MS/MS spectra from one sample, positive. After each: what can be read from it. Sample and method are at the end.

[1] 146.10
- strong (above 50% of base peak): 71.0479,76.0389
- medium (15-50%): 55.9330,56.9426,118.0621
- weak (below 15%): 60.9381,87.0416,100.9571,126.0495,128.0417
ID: Reads as inorganic or metal-containing ion. This scan alone may not settle the call. (p = 0.78). Elutes at 185 s.

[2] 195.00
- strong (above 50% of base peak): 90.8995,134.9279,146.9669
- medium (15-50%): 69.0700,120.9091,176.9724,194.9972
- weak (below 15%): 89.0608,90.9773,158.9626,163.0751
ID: Reads as inorganic or metal-containing ion. (p = 0.80). Elutes at 183 s.

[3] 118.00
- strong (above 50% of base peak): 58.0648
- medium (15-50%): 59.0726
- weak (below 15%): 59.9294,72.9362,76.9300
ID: Reads as inorganic or metal-containing ion. This scan alone may not settle the call. (p = 0.78). Elutes at 185 s.

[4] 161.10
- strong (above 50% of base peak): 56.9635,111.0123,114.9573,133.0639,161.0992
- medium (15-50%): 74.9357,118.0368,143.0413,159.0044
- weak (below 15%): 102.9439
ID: Reads as inorganic or metal-containing ion. This scan alone may not settle the call. (p = 0.78). Elutes at 185 s.

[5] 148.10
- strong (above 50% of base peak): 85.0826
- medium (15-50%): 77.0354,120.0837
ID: Reads as inorganic or metal-containing ion. This scan alone may not settle the call. (p = 0.75). Elutes at 185 s.

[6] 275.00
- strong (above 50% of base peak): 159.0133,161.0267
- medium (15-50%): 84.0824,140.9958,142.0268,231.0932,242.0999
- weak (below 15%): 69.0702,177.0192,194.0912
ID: Reads as inorganic or metal-containing ion. This scan alone may not settle the call. (p = 0.78). Elutes at 186 s.

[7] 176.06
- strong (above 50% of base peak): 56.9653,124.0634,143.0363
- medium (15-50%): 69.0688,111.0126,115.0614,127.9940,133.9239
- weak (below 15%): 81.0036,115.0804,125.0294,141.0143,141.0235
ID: Likely calcium adduct ion: CaC8H12N2+. (p = 0.57) The spectrum may be mixed. Elutes at 187 s.

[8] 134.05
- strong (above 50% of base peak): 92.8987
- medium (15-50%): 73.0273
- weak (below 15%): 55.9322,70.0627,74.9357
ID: Reads as inorganic or metal-containing ion. This scan alone may not settle the call. (p = 0.78). Elutes at 185 s.

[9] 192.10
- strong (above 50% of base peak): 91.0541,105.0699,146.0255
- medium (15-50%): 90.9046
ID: Reads as inorganic or metal-containing ion. This scan alone may not settle the call. (p = 0.78). Elutes at 185 s.

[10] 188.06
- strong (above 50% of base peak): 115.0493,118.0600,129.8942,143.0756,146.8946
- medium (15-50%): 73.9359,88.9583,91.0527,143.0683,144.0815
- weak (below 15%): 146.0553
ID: Reads as inorganic or metal-containing ion. This scan alone may not settle the call. (p = 0.78). Elutes at 187 s.

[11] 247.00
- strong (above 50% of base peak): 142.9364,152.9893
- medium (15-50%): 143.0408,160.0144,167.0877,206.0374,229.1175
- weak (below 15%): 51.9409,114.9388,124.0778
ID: Reads as inorganic or metal-containing ion. This scan alone may not settle the call. (p = 0.78). Elutes at 186 s.

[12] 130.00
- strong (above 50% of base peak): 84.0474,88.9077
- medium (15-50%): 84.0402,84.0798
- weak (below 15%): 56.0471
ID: Reads as inorganic or metal-containing ion. This scan alone may not settle the call. (p = 0.78). Elutes at 186 s.

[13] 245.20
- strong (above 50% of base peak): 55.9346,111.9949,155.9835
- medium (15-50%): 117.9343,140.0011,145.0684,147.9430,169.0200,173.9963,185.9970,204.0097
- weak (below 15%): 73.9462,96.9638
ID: Reads as inorganic or metal-containing ion. This scan alone may not settle the call. (p = 0.78). Elutes at 186 s.

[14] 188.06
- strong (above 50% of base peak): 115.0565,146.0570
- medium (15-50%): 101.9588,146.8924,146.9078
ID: Reads as inorganic or metal-containing ion. This scan alone may not settle the call. (p = 0.78). Elutes at 184 s.

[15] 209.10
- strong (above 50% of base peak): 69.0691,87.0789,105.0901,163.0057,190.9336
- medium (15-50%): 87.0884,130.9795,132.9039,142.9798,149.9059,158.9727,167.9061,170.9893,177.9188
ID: Reads as inorganic or metal-containing ion. This scan alone may not settle the call. (p = 0.78). Elutes at 183 s.

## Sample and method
Source: Mus musculus
Instrument: ABI Sciex 5600 TripleTOF
Study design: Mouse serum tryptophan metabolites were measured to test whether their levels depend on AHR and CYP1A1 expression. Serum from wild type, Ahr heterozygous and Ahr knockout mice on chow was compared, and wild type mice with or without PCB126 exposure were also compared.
Sample metadata: genotype: wild type; treatment: none (chow diet); material: serum; chromatography: Reversed phase; ACQUITY UPLC BEH C18 (100 x 2.1mm,1.7um)
Data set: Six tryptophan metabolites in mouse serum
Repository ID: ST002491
